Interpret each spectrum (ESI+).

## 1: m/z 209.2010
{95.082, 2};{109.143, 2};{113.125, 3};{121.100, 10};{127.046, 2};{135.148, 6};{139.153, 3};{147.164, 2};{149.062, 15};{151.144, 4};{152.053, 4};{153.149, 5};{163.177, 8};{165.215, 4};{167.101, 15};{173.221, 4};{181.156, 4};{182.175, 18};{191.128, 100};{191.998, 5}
The ion is C13H25N2+. This scan alone may not settle the call. Much of the strong signal is not assigned to this ion. tR 18.0 min.

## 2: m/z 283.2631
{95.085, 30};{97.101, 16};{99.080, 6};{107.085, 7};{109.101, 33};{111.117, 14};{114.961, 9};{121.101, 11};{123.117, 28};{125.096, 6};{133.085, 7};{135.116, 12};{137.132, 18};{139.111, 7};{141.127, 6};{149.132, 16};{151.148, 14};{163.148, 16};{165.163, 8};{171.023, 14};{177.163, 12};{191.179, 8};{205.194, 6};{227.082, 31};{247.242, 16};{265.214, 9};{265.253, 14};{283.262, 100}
C18H35O2+; most likely C18H34O2 as [M+H]+. No structure assigned. tR 18.1 min.
Annotated peaks: 283.262 C18H35O2+ precursor; 265.253 C18H33O+ (loss of H2O); 247.242 C18H31+ (loss of 2 H2O); 205.194 C15H25+ (loss of C3H10O2); 165.163 C12H21+; 151.148 C11H19+; 149.132 C11H17+; 141.127 C9H17O+; 139.111 C9H15O+; 137.132 C10H17+; 135.116 C10H15+; 125.096 C8H13O+; 123.117 C9H15+; 121.101 C9H13+; 111.117 C8H15+; 109.101 C8H13+; 107.085 C8H11+; 99.080 C6H11O+; 97.101 C7H13+; 95.085 C7H11+

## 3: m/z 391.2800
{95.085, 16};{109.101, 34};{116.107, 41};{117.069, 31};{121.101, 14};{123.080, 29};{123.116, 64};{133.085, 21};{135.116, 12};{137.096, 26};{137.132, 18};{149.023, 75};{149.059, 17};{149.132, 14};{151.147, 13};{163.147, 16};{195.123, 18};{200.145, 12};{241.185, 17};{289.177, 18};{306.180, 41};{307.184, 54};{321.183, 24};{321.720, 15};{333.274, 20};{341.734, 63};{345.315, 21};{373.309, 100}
By mass alone: 149.132 C11H17+, 123.116 C9H15+, 121.101 C9H13+, 117.069 C9H9+, 109.101 C8H13+, 95.085 C7H11+. tR 18.1 min.

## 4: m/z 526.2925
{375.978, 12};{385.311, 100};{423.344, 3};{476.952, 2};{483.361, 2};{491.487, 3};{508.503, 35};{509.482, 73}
Tentative composition C27H45NO7P+. This scan alone may not settle the call. Much of the strong signal is not assigned to this ion. tR 18.2 min.

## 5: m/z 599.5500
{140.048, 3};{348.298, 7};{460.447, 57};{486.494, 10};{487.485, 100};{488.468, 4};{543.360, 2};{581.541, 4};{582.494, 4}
Tentative formulas, best first: C39H71N2O2+ (score 0.78, explains 72%). Top candidate: [M+H]+ of C39H70N2O2. Under C39H71N2O2+: fragment formulas: 581.541 C39H69N2O+, 487.485 C34H63O+, 460.447 C31H58NO+. tR 18.4 min.

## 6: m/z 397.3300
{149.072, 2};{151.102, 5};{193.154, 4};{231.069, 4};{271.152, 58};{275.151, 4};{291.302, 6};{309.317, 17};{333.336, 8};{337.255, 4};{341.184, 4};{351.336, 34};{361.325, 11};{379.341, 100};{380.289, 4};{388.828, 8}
Tentative composition C24H45O4+. This scan alone may not settle the call. Much of the strong signal is not assigned to this ion. tR 18.4 min.

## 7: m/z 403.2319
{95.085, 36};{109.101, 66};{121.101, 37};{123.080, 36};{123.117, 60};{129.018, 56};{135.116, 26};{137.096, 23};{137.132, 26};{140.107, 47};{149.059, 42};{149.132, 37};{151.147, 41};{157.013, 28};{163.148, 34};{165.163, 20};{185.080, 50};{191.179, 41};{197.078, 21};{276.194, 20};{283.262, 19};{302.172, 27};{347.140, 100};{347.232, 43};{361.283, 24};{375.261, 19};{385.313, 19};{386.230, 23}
By mass alone: 163.148 C12H19+, 149.132 C11H17+, 135.116 C10H15+, 123.117 C9H15+, 121.101 C9H13+, 109.101 C8H13+, 95.085 C7H11+. tR 18.7 min.

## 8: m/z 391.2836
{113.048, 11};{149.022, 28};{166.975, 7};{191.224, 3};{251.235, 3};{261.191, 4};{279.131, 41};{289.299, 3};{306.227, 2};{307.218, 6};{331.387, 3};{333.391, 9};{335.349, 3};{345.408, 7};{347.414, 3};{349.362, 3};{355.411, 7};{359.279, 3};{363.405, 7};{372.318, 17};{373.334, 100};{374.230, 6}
Tentative composition C24H39O4+. Much of the strong signal is not assigned to this ion. tR 19.5 min.

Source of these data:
Organism or sample type: Homo sapiens
MS platform: LTQ Orbitrap Velos
This injection: material: primary lung fibroblasts; method: lipidomics LC-MS/MS, HSST3 column, positive mode; time: 48 h; treatment: icMERS-CoV infection
Dataset: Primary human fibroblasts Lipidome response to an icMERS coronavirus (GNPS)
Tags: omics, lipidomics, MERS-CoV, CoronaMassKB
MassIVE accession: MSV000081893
